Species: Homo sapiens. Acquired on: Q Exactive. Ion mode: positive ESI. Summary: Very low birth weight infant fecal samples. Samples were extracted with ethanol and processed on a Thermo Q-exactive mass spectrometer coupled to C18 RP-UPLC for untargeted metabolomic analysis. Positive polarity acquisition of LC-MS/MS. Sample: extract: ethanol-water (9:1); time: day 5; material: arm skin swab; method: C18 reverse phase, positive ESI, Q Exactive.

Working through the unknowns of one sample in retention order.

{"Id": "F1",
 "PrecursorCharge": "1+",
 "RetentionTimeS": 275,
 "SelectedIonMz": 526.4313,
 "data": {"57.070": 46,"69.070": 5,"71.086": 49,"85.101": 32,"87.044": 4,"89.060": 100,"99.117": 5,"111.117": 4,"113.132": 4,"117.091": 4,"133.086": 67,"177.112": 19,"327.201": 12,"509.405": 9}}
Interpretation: Tentatively CCCCCCCCCCCCCOCCOCCOCCOCCOCCOCCOCCO or a related isomer (C27H56O8, [M+NH4]+). Likely class: Organooxygen compounds.
Possible structures for C27H56O8 [M+NH4]+ (probability): CCCCCCCCCCCCCOCCOCCOCCOCCOCCOCCOCCO 69%; CC(C)CCCCCCCCCCOCCOCCOCCOCCOCCOCCOCCO 4%; not listed 27%
Fragment ions: 57.070 C4H9+; 69.070 C5H9+; 71.086 C5H11+; 85.101 C6H13+; 99.117 C7H15+; 111.117 C8H15+; 113.132 C8H17+; 117.091 C6H13O2+; 327.201 C14H31O8+ loss of C13H29N; 509.405 C27H57O8+ loss of NH3

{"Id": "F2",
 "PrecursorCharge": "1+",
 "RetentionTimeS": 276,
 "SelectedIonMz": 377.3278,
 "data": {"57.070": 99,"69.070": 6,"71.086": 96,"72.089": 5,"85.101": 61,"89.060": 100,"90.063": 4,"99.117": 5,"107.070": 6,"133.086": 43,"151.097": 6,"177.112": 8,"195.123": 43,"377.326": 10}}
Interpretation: Tentatively 2-[2-[2-(2-tridecoxyethoxy)ethoxy]ethoxy]ethanol, CCCCCCCCCCCCCOCCOCCOCCOCCO or a related isomer (C21H44O5, [M+H]+). Likely class: Organooxygen compounds.
Possible structures for C21H44O5 [M+H]+ (probability): 2-[2-[2-(2-tridecoxyethoxy)ethoxy]ethoxy]ethanol, CCCCCCCCCCCCCOCCOCCOCCOCCO 58%; not listed 42%
Fragment ions: 57.070 C4H9+; 69.070 C5H9+; 71.086 C5H11+; 85.101 C6H13+; 99.117 C7H15+; 107.070 C4H11O3+; 151.097 C6H15O4+; 195.123 C8H19O5+ loss of C13H26; 377.326 precursor

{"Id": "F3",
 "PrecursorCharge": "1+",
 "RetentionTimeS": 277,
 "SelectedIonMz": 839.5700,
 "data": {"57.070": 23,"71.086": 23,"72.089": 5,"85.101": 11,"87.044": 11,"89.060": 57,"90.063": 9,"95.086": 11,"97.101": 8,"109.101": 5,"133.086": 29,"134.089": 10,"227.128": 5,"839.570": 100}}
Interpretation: Likely formula C41H84O15 ([M+Na]+, ion C41H84NaO15+). This ion alone may not settle the call.
Fragment ions: 57.070 C4H9+; 71.086 C5H11+; 85.101 C6H13+; 87.044 C4H7O2+; 89.060 C4H9O2+; 95.086 C7H11+; 97.101 C7H13+; 109.101 C8H13+; 133.086 C6H13O3+; 227.128 C12H19O4+; 839.570 precursor

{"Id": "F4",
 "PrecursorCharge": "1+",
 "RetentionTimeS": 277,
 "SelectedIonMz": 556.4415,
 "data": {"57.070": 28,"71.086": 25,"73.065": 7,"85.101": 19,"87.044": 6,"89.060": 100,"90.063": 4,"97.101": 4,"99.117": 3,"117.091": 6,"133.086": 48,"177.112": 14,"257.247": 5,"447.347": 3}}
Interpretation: [M+NH4]+ of C28H58O9; probably Octaethylene glycol monododecyl ether, CCCCCCCCCCCCOCCOCCOCCOCCOCCOCCOCCOCCO or a near isomer. Likely class: Organooxygen compounds.
Possible structures for C28H58O9 [M+NH4]+ (probability): Octaethylene glycol monododecyl ether, CCCCCCCCCCCCOCCOCCOCCOCCOCCOCCOCCOCCO 74%; not listed 26%
Fragment ions: 57.070 C4H9+; 71.086 C5H11+; 73.065 C4H9O+; 85.101 C6H13+; 87.044 C4H7O2+; 89.060 C4H9O2+; 97.101 C7H13+; 117.091 C6H13O2+; 133.086 C6H13O3+; 177.112 C8H17O4+; 257.247 C16H33O2+

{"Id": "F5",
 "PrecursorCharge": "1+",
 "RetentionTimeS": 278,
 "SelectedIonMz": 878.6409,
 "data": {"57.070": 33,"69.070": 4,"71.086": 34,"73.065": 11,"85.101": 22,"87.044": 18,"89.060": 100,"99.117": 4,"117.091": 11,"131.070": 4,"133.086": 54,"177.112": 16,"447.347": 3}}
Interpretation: Tentatively CCCCCCCCCCCCCOCCOCCOCCOCCOCCOCCOCCOCCOCCOCCOCCOCCOCCOCCOCCO or a related isomer (C43H88O16, [M+NH4]+). Likely class: Organooxygen compounds.
Possible structures for C43H88O16 [M+NH4]+ (probability): CCCCCCCCCCCCCOCCOCCOCCOCCOCCOCCOCCOCCOCCOCCOCCOCCOCCOCCOCCO 28%; CC(C)CCCCCCCCCCOCCOCCOCCOCCOCCOCCOCCOCCOCCOCCOCCOCCOCCOCCOCCO 7%; not listed 65%
Fragment ions: 57.070 C4H9+; 71.086 C5H11+; 73.065 C4H9O+; 85.101 C6H13+; 87.044 C4H7O2+; 89.060 C4H9O2+; 117.091 C6H13O2+; 131.070 C6H11O3+; 133.086 C6H13O3+; 177.112 C8H17O4+

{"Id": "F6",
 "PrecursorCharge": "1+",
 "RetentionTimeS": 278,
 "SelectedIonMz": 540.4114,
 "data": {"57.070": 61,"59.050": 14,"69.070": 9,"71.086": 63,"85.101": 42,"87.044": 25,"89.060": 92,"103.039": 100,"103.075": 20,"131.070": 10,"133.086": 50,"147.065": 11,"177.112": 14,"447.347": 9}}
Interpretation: Tentatively CCCCCCCCCCCCCOCCOCCOCCOCCOCCOCCOCC(=O)O or a related isomer (C27H54O9, [M+NH4]+). Likely class: Carboxylic acids and derivatives.
Possible structures for C27H54O9 [M+NH4]+ (probability): CCCCCCCCCCCCCOCCOCCOCCOCCOCCOCCOCC(=O)O 67%; not listed 33%
Fragment ions: 57.070 C4H9+; 59.050 C3H7O+; 69.070 C5H9+; 71.086 C5H11+; 85.101 C6H13+; 87.044 C4H7O2+; 89.060 C4H9O2+; 103.039 C4H7O3+; 103.075 C5H11O2+; 131.070 C6H11O3+; 133.086 C6H13O3+; 147.065 C6H11O4+; 177.112 C8H17O4+

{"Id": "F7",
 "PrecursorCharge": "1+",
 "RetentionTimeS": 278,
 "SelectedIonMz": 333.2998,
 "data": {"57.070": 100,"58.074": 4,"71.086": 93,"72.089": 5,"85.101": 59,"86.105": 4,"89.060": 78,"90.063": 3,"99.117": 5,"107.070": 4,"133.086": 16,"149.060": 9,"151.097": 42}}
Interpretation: Tentatively 2-[2-(2-tridecoxyethoxy)ethoxy]ethanol, CCCCCCCCCCCCCOCCOCCOCCO or a related isomer (C19H40O4, [M+H]+). Likely class: Organooxygen compounds.
Possible structures for C19H40O4 [M+H]+ (probability): 2-[2-(2-tridecoxyethoxy)ethoxy]ethanol, CCCCCCCCCCCCCOCCOCCOCCO 65%; 2-[2-[2-(11-methyldodecoxy)ethoxy]ethoxy]ethanol, CC(C)CCCCCCCCCCOCCOCCOCCO 4%; not listed 31%
Fragment ions: 57.070 C4H9+; 71.086 C5H11+; 85.101 C6H13+; 99.117 C7H15+; 151.097 C6H15O4+ loss of C13H26

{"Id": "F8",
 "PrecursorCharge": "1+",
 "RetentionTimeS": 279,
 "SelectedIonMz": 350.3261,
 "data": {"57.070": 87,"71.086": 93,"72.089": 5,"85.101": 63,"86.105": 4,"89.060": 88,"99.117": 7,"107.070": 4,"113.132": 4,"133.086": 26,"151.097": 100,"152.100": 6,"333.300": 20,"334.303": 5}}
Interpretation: Tentatively 2-[2-(2-tridecoxyethoxy)ethoxy]ethanol, CCCCCCCCCCCCCOCCOCCOCCO or a related isomer (C19H40O4, [M+NH4]+). Likely class: Organooxygen compounds.
Possible structures for C19H40O4 [M+NH4]+ (probability): 2-[2-(2-tridecoxyethoxy)ethoxy]ethanol, CCCCCCCCCCCCCOCCOCCOCCO 59%; 2-[2-[2-(11-methyldodecoxy)ethoxy]ethoxy]ethanol, CC(C)CCCCCCCCCCOCCOCCOCCO 7%; not listed 34%
Fragment ions: 57.070 C4H9+; 71.086 C5H11+; 85.101 C6H13+; 99.117 C7H15+; 151.097 C6H15O4+ loss of C13H29N; 333.300 C19H41O4+ loss of NH3

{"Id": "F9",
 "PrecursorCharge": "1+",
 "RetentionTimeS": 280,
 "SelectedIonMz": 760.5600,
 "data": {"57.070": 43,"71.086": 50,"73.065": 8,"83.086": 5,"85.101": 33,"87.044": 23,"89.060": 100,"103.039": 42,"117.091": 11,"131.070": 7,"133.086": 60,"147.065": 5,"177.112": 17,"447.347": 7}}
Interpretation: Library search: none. Formula: undetermined. Low-mass fragments fit 103.039 C4H7O3+, 89.060 C4H9O2+, 87.044 C4H7O2+, 85.101 C6H13+, 83.086 C6H11+, 71.086 C5H11+, 57.070 C4H9+.

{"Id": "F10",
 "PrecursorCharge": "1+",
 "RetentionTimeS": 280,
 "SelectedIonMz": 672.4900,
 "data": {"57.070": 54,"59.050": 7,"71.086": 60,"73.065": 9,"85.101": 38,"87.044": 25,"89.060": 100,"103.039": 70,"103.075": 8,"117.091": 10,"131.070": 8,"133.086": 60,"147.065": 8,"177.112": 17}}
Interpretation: Tentatively CCCCCCCCCCCCCOCCOCCOCCOCCOCCOCCOCCOCCOCCOCC(=O)O or a related isomer (C33H66O12, [M+NH4]+). Likely class: Carboxylic acids and derivatives.
Possible structures for C33H66O12 [M+NH4]+ (probability): CCCCCCCCCCCCCOCCOCCOCCOCCOCCOCCOCCOCCOCCOCC(=O)O 53%; not listed 47%
Fragment ions: 57.070 C4H9+; 59.050 C3H7O+; 71.086 C5H11+; 73.065 C4H9O+; 85.101 C6H13+; 87.044 C4H7O2+; 89.060 C4H9O2+; 103.039 C4H7O3+; 103.075 C5H11O2+; 117.091 C6H13O2+; 131.070 C6H11O3+; 133.086 C6H13O3+; 147.065 C6H11O4+; 177.112 C8H17O4+

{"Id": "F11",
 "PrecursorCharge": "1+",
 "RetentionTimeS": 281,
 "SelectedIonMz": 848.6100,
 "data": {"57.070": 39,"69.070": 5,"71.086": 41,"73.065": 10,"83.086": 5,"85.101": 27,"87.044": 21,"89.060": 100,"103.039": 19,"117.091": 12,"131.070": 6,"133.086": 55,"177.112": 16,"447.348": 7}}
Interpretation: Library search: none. Formula: undetermined. Low-mass fragments fit 103.039 C4H7O3+, 89.060 C4H9O2+, 87.044 C4H7O2+, 85.101 C6H13+, 71.086 C5H11+, 57.070 C4H9+.

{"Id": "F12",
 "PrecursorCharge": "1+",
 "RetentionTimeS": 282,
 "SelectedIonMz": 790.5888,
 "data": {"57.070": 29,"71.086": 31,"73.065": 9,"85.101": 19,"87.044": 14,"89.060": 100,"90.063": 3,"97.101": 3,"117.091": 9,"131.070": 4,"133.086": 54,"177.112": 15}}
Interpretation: Likely formula C39H80O14 ([M+NH4]+, ion C39H84NO14+). Likely class: Organooxygen compounds.
Possible structures for C39H80O14 [M+NH4]+ (probability): CCCCCCCCCCCCCOCCOCCOCCOCCOCCOCCOCCOCCOCCOCCOCCOCCOCCO 26%; CC(C)CCCCCCCCCCOCCOCCOCCOCCOCCOCCOCCOCCOCCOCCOCCOCCOCCO 5%; not listed 69%
Fragment ions: 57.070 C4H9+; 71.086 C5H11+; 73.065 C4H9O+; 85.101 C6H13+; 87.044 C4H7O2+; 89.060 C4H9O2+; 117.091 C6H13O2+; 131.070 C6H11O3+; 133.086 C6H13O3+; 177.112 C8H17O4+

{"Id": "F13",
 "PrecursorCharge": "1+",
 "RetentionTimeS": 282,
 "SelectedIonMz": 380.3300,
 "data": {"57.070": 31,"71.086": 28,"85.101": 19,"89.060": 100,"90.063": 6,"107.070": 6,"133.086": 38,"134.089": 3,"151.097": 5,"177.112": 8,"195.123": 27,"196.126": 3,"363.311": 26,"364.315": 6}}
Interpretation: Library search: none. Formula: undetermined. Low-mass fragments fit 107.070 C4H11O3+, 89.060 C4H9O2+, 85.101 C6H13+, 71.086 C5H11+, 57.070 C4H9+.

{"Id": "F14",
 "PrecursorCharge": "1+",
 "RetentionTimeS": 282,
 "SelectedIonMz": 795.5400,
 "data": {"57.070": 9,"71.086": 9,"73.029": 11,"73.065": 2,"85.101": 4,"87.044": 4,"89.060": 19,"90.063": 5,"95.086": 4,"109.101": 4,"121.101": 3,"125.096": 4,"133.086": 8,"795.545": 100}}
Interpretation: Likely formula C39H80O14 ([M+Na]+, ion C39H80NaO14+). Likely class: Organooxygen compounds. This ion alone may not settle the call.
Fragment ions: 57.070 C4H9+; 71.086 C5H11+; 73.029 C3H5O2+; 73.065 C4H9O+; 85.101 C6H13+; 87.044 C4H7O2+; 89.060 C4H9O2+; 95.086 C7H11+; 109.101 C8H13+; 133.086 C6H13O3+; 795.545 precursor

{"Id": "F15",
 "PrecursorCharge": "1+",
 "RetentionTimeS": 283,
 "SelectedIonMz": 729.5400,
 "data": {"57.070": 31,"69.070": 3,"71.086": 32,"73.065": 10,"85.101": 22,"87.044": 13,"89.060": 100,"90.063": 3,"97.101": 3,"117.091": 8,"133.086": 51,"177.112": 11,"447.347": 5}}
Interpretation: Ion formula probably C37H77O13+.
Possible structures for C37H76O13 [M+H]+ (probability): CCCCCCCCCCCCCOCCOCCOCCOCCOCCOCCOCCOCCOCCOCCOCCOCCO 26%; CCCCCCC(CCCCC)COCCOCCOCCOCCOCCOCCOCCOCCOCCOCCOCCOCCO 3%; not listed 71%
Fragment ions: 57.070 C4H9+; 71.086 C5H11+; 73.065 C4H9O+; 85.101 C6H13+; 87.044 C4H7O2+; 89.060 C4H9O2+; 117.091 C6H13O2+; 133.086 C6H13O3+; 177.112 C8H17O4+

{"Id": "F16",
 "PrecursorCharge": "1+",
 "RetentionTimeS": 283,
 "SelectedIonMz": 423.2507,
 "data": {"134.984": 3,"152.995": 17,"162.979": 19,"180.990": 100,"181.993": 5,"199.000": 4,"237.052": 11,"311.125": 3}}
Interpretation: Tentatively dibutyl 2-dibutoxyphosphorylbutanedioate, CCCCOC(=O)CC(C(=O)OCCCC)P(=O)(OCCCC)OCCCC (C20H39O7P, [M+H]+). Likely class: Organic phosphonic acids and derivatives.
Possible structures for C20H39O7P [M+H]+ (probability): dibutyl 2-dibutoxyphosphorylbutanedioate, CCCCOC(=O)CC(C(=O)OCCCC)P(=O)(OCCCC)OCCCC 63%; not listed 37%
Fragment ions: 152.995 C3H6O5P+; 162.979 C4H4O5P+; 180.990 C4H6O6P+; 237.052 C8H14O6P+ loss of C12H26O

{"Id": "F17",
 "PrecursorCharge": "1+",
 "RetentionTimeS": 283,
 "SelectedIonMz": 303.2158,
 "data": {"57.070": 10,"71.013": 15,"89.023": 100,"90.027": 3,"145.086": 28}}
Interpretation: Tentatively dibutyl 2-butoxybutanedioate, CCCCOC(=O)CC(OCCCC)C(=O)OCCCC (C16H30O5, [M+H]+).
Possible structures for C16H30O5 [M+H]+ (probability): dibutyl 2-butoxybutanedioate, CCCCOC(=O)CC(OCCCC)C(=O)OCCCC 60%; bis(2-methylpropyl) 2-(2-methylpropoxy)butanedioate, CC(C)COC(=O)CC(OCC(C)C)C(=O)OCC(C)C 9%; not listed 31%
Fragment ions: 57.070 C4H9+; 71.013 C3H3O2+; 89.023 C3H5O3+; 145.086 C7H13O3+ loss of C9H18O2

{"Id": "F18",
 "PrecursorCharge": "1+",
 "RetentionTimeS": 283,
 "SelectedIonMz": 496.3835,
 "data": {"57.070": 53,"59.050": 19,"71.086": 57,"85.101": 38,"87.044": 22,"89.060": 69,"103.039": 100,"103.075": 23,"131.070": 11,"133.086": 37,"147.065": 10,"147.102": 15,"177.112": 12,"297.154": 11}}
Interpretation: Tentatively CCCCCCCCCCCCCOCCOCCOCCOCCOCCOCC(=O)O or a related isomer (C25H50O8, [M+NH4]+). Likely class: Carboxylic acids and derivatives.
Possible structures for C25H50O8 [M+NH4]+ (probability): CCCCCCCCCCCCCOCCOCCOCCOCCOCCOCC(=O)O 60%; not listed 40%
Fragment ions: 57.070 C4H9+; 59.050 C3H7O+; 71.086 C5H11+; 85.101 C6H13+; 87.044 C4H7O2+; 89.060 C4H9O2+; 103.039 C4H7O3+; 103.075 C5H11O2+; 131.070 C6H11O3+; 133.086 C6H13O3+; 147.065 C6H11O4+; 147.102 C7H15O3+; 177.112 C8H17O4+; 297.154 C12H25O8+ loss of C13H29N

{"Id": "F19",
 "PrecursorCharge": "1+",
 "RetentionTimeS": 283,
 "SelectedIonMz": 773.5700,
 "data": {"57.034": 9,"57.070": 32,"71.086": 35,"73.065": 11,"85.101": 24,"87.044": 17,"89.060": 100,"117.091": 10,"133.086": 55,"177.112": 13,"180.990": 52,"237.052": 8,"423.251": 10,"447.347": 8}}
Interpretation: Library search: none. Formula: undetermined. Low-mass fragments fit 89.060 C4H9O2+, 87.044 C4H7O2+, 85.101 C6H13+, 71.086 C5H11+, 57.070 C4H9+, 57.034 C3H5O+.

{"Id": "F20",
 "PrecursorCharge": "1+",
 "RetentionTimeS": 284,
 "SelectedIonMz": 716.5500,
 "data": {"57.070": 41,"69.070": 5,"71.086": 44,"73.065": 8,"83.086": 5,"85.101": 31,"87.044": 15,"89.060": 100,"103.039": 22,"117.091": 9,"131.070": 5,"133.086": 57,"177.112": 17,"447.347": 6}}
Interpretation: Tentatively CCCCCCCCCCCCCCOCCOCCOCCOCCOCCOCCOCCOCCOCCOCCOCCO or a related isomer (C36H74O12, [M+NH4]+). Likely class: Organooxygen compounds.
Possible structures for C36H74O12 [M+NH4]+ (probability): CCCCCCCCCCCCCCOCCOCCOCCOCCOCCOCCOCCOCCOCCOCCOCCO 55%; not listed 45%
Fragment ions: 57.070 C4H9+; 69.070 C5H9+; 71.086 C5H11+; 73.065 C4H9O+; 83.086 C6H11+; 85.101 C6H13+; 87.044 C4H7O2+; 89.060 C4H9O2+; 103.039 C4H7O3+; 117.091 C6H13O2+; 131.070 C6H11O3+; 133.086 C6H13O3+; 177.112 C8H17O4+

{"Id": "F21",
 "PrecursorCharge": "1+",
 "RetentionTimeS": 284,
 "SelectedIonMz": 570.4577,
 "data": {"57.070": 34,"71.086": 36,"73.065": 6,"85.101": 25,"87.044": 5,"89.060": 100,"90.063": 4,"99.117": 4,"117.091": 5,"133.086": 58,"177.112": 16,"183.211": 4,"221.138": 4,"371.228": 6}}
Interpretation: Tentatively CCCCCCCCCCCCCOCCOCCOCCOCCOCCOCCOCCOCCO or a related isomer (C29H60O9, [M+NH4]+). Likely class: Organooxygen compounds.
Possible structures for C29H60O9 [M+NH4]+ (probability): CCCCCCCCCCCCCOCCOCCOCCOCCOCCOCCOCCOCCO 41%; CC(C)CCCCCCCCCCOCCOCCOCCOCCOCCOCCOCCOCCO 10%; not listed 49%
Fragment ions: 57.070 C4H9+; 71.086 C5H11+; 73.065 C4H9O+; 85.101 C6H13+; 87.044 C4H7O2+; 89.060 C4H9O2+; 99.117 C7H15+; 117.091 C6H13O2+; 133.086 C6H13O3+; 177.112 C8H17O4+; 183.211 C13H27+; 371.228 C16H35O9+ loss of C13H29N

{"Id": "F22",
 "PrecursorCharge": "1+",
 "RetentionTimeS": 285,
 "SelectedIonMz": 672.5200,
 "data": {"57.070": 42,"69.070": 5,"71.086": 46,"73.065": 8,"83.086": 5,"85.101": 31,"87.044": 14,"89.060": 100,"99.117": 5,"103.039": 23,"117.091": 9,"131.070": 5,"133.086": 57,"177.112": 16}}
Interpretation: Likely formula C34H70O11 ([M+NH4]+, ion C34H74NO11+). Likely class: Organooxygen compounds. This scan alone may not settle the call.
Possible structures for C34H70O11 [M+NH4]+ (probability): CCCCOC(C)COC(C)COC(C)COC(C)COC(C)COC(C)COC(C)COC(C)COC(C)COC(C)CO 16%; CCCCOCC(C)OCC(C)OCC(C)OCC(C)OCC(C)OCC(C)OCC(C)OCC(C)OCC(C)OCC(C)O (in silico) 14%; not listed 70%
Fragment ions: 57.070 C4H9+; 69.070 C5H9+; 71.086 C5H11+; 73.065 C4H9O+; 83.086 C6H11+; 85.101 C6H13+; 87.044 C4H7O2+; 89.060 C4H9O2+; 99.117 C7H15+; 103.039 C4H7O3+; 117.091 C6H13O2+; 131.070 C6H11O3+; 133.086 C6H13O3+; 177.112 C8H17O4+

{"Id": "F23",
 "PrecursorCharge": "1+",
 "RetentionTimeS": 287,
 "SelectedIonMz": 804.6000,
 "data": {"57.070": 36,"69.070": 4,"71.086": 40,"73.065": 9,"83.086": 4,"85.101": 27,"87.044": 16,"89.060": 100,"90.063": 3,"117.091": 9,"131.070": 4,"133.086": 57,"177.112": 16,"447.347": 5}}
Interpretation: Tentatively CCCCCCCCCCCCCCOCCOCCOCCOCCOCCOCCOCCOCCOCCOCCOCCOCCOCCO or a related isomer (C40H82O14, [M+NH4]+). Likely class: Organooxygen compounds.
Possible structures for C40H82O14 [M+NH4]+ (probability): CCCCCCCCCCCCCCOCCOCCOCCOCCOCCOCCOCCOCCOCCOCCOCCOCCOCCO 52%; not listed 48%
Fragment ions: 57.070 C4H9+; 71.086 C5H11+; 73.065 C4H9O+; 85.101 C6H13+; 87.044 C4H7O2+; 89.060 C4H9O2+; 117.091 C6H13O2+; 131.070 C6H11O3+; 133.086 C6H13O3+; 177.112 C8H17O4+

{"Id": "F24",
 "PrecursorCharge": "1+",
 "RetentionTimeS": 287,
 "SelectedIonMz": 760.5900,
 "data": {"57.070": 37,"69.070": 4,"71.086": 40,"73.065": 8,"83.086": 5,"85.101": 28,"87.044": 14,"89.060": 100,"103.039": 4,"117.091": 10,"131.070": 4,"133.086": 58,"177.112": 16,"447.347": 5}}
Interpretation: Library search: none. Formula: undetermined. Low-mass fragments fit 89.060 C4H9O2+, 87.044 C4H7O2+, 85.101 C6H13+, 71.086 C5H11+, 57.070 C4H9+.

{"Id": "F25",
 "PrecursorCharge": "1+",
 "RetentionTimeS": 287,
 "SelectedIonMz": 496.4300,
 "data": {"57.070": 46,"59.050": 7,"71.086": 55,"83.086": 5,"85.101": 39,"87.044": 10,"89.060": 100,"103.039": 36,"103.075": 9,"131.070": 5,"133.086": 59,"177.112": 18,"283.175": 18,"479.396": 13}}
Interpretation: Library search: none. Formula: undetermined. Low-mass fragments fit 103.039 C4H7O3+, 89.060 C4H9O2+, 87.044 C4H7O2+, 85.101 C6H13+, 71.086 C5H11+, 59.050 C3H7O+, 57.070 C4H9+.

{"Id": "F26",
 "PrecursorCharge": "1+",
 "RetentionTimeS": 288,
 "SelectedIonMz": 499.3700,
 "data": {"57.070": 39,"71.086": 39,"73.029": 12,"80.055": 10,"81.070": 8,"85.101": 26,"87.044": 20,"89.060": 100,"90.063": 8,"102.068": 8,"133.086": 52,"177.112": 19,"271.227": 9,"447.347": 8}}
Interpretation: Ion formula probably C27H51N2O6+. This ion alone may not settle the call.
Fragment ions: 57.070 C4H9+; 71.086 C5H11+; 73.029 C3H5O2+; 81.070 C6H9+; 85.101 C6H13+; 87.044 C4H7O2+; 271.227 C16H31O3+

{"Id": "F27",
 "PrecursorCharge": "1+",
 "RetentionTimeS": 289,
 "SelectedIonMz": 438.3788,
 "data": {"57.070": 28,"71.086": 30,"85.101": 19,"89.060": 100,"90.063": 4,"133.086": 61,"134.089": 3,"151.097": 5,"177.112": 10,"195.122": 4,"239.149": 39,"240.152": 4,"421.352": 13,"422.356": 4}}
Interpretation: Likely formula C23H48O6 ([M+NH4]+, ion C23H52NO6+). Likely class: Organooxygen compounds.
Possible structures for C23H48O6 [M+NH4]+ (probability): 2-[2-[2-[2-(2-tridecoxyethoxy)ethoxy]ethoxy]ethoxy]ethanol, CCCCCCCCCCCCCOCCOCCOCCOCCOCCO 30%; CCCCCCCCCCCC(C)OCCOCCOCCOCCOCCO (in silico) 7%; not listed 63%
Fragment ions: 57.070 C4H9+; 71.086 C5H11+; 85.101 C6H13+; 151.097 C6H15O4+; 239.149 C10H23O6+ loss of C13H29N; 421.352 C23H49O6+ loss of NH3

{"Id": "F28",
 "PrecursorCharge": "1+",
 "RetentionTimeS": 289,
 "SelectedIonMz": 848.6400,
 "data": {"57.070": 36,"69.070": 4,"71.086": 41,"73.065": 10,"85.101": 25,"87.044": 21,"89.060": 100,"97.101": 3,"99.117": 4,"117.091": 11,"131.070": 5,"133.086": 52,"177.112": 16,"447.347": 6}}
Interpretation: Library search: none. Formula: undetermined. Low-mass fragments fit 89.060 C4H9O2+, 87.044 C4H7O2+, 85.101 C6H13+, 71.086 C5H11+, 57.070 C4H9+.

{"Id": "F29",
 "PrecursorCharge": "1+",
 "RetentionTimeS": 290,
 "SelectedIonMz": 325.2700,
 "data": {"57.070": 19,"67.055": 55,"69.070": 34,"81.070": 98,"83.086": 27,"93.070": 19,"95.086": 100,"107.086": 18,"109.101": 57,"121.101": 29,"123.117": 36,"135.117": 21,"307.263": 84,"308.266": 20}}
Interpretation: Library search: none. Formula: undetermined. Low-mass fragments fit 123.117 C9H15+, 109.101 C8H13+, 107.086 C8H11+, 95.086 C7H11+, 93.070 C7H9+, 83.086 C6H11+, 81.070 C6H9+, 69.070 C5H9+, 67.055 C5H7+, 57.070 C4H9+.
